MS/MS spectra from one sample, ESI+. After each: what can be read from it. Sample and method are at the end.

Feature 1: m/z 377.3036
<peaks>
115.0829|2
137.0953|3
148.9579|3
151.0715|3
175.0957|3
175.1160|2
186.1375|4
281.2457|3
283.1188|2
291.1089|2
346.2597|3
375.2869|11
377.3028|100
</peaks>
Losses from the precursor: CH5N to 346.2597. Low-mass fragments fit 137.0953 C9H13O+. Elutes at 444 s.

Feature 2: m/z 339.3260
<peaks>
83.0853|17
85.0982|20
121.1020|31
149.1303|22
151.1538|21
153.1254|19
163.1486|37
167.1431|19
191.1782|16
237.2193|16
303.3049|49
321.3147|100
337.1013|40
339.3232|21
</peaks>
A weak lead: FA 22:1, C22H42O2, [M+H]+. Elutes at 445 s.

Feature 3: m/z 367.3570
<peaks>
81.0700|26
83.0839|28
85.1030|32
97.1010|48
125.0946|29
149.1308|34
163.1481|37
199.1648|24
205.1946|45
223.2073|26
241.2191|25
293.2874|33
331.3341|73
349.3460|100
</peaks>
Composition C24H47O2+; not identified further. Elutes at 448 s.

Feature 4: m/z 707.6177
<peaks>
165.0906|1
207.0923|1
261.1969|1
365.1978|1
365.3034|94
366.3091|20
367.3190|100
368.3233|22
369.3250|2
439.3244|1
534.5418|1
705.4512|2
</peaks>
Best ion formula, uncertain: C42H84NaO6+. Elutes at 455 s.
Assigned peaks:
- 367.3190 C23H43O3+
- 365.3034 C23H41O3+

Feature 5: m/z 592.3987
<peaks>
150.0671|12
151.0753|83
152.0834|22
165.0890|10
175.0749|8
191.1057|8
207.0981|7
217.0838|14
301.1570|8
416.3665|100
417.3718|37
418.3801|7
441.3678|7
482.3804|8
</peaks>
Losses from the precursor: C6H8O6 to 416.3665. Low-mass fragments fit 151.0753 C9H11O2+. Elutes at 457 s.

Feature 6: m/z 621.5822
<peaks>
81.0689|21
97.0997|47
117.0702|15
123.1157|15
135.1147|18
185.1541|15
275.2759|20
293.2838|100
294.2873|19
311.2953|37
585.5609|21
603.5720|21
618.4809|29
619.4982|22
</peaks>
Best ion formula, uncertain: C40H77O4+. Elutes at 461 s.

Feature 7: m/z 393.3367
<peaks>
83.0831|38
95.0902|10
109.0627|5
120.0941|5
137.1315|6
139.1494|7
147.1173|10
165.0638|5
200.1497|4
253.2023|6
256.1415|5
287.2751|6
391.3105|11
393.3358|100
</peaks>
Low-mass fragments fit 137.1315 C10H17+. Elutes at 461 s.

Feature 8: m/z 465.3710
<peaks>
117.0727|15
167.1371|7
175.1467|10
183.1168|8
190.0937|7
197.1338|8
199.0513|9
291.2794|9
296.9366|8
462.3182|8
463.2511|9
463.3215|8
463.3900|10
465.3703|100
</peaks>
Best ion formula, uncertain: C30H50NaO2+. Elutes at 463 s.

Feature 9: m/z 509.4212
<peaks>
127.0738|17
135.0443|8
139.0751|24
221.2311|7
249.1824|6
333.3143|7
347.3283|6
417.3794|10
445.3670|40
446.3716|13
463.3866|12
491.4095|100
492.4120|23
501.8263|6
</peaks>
Losses from the precursor: H2O to 491.4095. Formula candidates: C31H57O5+ (45% of fragment height). The first would be C31H56O5 as [M+H]+. If C31H57O5+: fragment formulas: 491.4095 C31H55O4+, 445.3670 C29H49O3+, 347.3283 C24H43O+, 333.3143 C23H41O+, 139.0751 C8H11O2+, 135.0443 C8H7O2+. Elutes at 480 s.

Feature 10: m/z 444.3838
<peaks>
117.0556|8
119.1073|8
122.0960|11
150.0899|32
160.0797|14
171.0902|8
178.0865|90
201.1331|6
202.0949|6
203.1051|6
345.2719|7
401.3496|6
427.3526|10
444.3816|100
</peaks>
Best ion formula, uncertain: C29H50NO2+. Elutes at 484 s.
Candidates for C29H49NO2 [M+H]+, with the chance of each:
- 0.21 Cc1c(C)c2c(c(C)c1N=O)CCC(C)(CCCC(C)CCCC(C)CCCC(C)C)O2
- 0.79 other
Assigned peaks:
- 444.3816 C29H50NO2+ precursor
- 203.1051 C13H15O2+
- 178.0865 C10H12NO2+
- 150.0899 C9H12NO+
- 122.0960 C8H12N+

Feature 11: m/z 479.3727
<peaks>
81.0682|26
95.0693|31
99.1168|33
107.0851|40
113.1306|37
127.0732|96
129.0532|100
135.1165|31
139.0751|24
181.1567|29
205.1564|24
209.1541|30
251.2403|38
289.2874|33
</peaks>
Best ion formula, uncertain: C29H51O5+. A better scan would help confirm this. Elutes at 486 s.

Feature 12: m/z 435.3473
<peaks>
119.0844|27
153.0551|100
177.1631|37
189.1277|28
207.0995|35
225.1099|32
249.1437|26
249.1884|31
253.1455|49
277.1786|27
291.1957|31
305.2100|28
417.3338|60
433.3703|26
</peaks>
Best ion formula, uncertain: C27H47O4+. Elutes at 489 s.

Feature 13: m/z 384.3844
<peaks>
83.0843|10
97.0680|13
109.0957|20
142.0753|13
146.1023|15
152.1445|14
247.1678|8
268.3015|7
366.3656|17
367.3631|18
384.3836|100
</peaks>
Composition C24H50NO2+; not identified further. A better scan would help confirm this. Elutes at 489 s.

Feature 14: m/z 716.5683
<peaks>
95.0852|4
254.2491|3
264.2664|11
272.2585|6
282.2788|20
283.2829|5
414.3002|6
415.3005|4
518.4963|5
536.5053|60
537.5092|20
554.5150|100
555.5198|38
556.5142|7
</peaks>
Composition C40H78NO9+; not identified further. Elutes at 494 s.

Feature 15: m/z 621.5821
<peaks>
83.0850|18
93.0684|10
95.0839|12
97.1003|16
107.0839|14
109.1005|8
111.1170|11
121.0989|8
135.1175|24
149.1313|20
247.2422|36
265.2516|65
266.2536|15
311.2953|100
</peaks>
Best ion formula, uncertain: C40H77O4+. Elutes at 502 s.
Assigned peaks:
- 265.2516 C18H33O+
- 247.2422 C18H31+
- 149.1313 C11H17+
- 111.1170 C8H15+
- 109.1005 C8H13+
- 97.1003 C7H13+
- 83.0850 C6H11+

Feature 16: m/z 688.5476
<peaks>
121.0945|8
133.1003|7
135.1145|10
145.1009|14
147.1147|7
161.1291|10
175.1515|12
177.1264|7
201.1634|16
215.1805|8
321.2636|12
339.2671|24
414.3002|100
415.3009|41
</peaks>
Tentatively CCCCCCCCCCCCCCCC(=O)OC1CCC2(C)C(CCC3C2CC(O)C2(C)C(C(C)CCC(=O)NCC(=O)O)CCC32)C1 or a related isomer (C42H73NO6, [M+H]+). Elutes at 506 s.
Candidates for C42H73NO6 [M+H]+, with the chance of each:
- 0.38 CCCCCCCCCCCCCCCC(=O)OC1CCC2(C)C(CCC3C2CC(O)C2(C)C(C(C)CCC(=O)NCC(=O)O)CCC32)C1
- 0.07 CCCCCCCCCCCCCCCC(=O)OC1CC2C(CCC3CC(O)CCC32C)C2CCC(C(C)CCC(=O)NCC(=O)O)C12C (in silico)
- 0.03 CCCCCCCCCCCCCCCC(=O)OC1CC2CC(O)CCC2(C)C2CCC3(C)C(C(C)CCC(=O)NCC(=O)O)CCC3C12 (in silico)
- 0.52 other
Assigned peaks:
- 414.3002 C26H40NO3+
- 339.2671 C24H35O+
- 321.2636 C17H37O5+
- 201.1634 C15H21+
- 177.1264 C12H17O+
- 145.1009 C11H13+
- 133.1003 C10H13+

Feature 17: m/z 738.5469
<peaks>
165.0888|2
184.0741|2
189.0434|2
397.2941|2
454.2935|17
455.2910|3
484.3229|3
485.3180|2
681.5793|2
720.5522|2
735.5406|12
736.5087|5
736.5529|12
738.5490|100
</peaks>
Composition C40H77NNaO9+; not identified further. Another ion of the same compound would help confirm this. Elutes at 507 s.

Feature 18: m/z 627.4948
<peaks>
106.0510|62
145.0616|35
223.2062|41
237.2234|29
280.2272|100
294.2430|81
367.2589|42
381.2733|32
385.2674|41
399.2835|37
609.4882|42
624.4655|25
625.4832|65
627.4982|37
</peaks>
Best ion formula, uncertain: C35H67N2O7+. A better scan would help confirm this. Elutes at 515 s.

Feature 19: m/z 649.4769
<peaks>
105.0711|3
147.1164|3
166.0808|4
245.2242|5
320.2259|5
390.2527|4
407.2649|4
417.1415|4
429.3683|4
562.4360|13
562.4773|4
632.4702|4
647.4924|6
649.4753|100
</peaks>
Best ion formula, uncertain: C35H66N2NaO7+. Another ion of the same compound would help confirm this. Elutes at 515 s.

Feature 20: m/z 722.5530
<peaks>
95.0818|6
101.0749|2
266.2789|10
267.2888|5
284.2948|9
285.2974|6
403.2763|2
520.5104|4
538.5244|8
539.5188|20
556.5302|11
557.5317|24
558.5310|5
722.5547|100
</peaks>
Composition C40H77NNaO8+; not identified further. Another ion of the same compound would help confirm this. Elutes at 520 s.

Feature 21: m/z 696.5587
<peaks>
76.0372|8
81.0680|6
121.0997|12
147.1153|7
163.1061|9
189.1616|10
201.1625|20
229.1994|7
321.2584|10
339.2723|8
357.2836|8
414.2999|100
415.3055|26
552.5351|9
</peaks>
Best ion formula, uncertain: C44H74NO5+. Another ion of the same compound would help confirm this. Elutes at 529 s.
Assigned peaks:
- 414.2999 C26H40NO3+
- 201.1625 C15H21+
- 147.1153 C11H15+

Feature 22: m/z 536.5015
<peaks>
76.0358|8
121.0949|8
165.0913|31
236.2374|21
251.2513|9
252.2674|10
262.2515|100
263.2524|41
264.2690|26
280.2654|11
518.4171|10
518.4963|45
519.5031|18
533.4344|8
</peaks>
C34H66NO3+; most likely C34H65NO3 as [M+H]+. No structure assigned. A better scan would help confirm this. Elutes at 545 s.
Assigned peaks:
- 262.2515 C18H32N+
- 252.2674 C17H34N+
- 236.2374 C16H30N+
- 165.0913 C10H13O2+

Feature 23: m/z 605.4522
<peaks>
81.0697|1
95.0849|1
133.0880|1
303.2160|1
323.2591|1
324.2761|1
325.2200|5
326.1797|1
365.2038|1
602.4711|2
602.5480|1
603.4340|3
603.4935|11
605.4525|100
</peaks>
Low-mass fragments fit 95.0849 C7H11+, 81.0697 C6H9+. Elutes at 551 s.

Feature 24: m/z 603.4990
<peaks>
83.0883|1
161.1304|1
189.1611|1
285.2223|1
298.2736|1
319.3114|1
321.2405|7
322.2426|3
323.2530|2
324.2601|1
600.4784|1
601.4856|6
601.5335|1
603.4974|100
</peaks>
Best ion formula, uncertain: C38H67O5+. Elutes at 553 s.

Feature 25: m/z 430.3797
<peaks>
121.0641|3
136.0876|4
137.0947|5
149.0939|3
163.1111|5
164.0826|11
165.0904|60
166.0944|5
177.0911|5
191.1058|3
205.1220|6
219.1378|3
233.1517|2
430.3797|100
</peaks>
Low-mass fragments fit 163.1111 C11H15O+, 121.0641 C8H9O+. Elutes at 560 s.

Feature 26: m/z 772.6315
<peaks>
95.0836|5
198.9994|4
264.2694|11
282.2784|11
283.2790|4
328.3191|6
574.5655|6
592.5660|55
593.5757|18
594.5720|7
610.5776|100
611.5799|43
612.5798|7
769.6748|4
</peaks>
Composition C44H86NO9+; not identified further. Elutes at 572 s.

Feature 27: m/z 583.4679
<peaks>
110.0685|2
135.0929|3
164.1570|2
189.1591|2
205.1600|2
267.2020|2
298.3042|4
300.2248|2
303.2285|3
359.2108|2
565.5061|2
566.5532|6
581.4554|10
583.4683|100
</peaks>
Best ion formula, uncertain: C36H64NaO4+. Another ion of the same compound would help confirm this. Elutes at 573 s.

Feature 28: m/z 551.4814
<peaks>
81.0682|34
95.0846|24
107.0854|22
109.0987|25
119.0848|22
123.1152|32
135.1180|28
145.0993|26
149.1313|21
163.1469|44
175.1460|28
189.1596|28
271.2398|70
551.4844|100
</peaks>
Low-mass fragments fit 163.1469 C12H19+, 119.0848 C9H11+, 107.0854 C8H11+, 95.0846 C7H11+. Elutes at 576 s.

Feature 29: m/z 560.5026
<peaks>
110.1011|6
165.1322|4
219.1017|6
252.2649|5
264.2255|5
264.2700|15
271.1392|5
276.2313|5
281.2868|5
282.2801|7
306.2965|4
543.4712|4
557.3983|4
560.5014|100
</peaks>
Best ion formula, uncertain: C34H67NNaO3+. Another ion of the same compound would help confirm this. Elutes at 578 s.

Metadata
Sample origin: Homo sapiens
Instrument: maXis
Material: feces
Extract: methanol-water (1:1)
Method: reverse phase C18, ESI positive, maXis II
Clinical group: healthy
Project: twin study
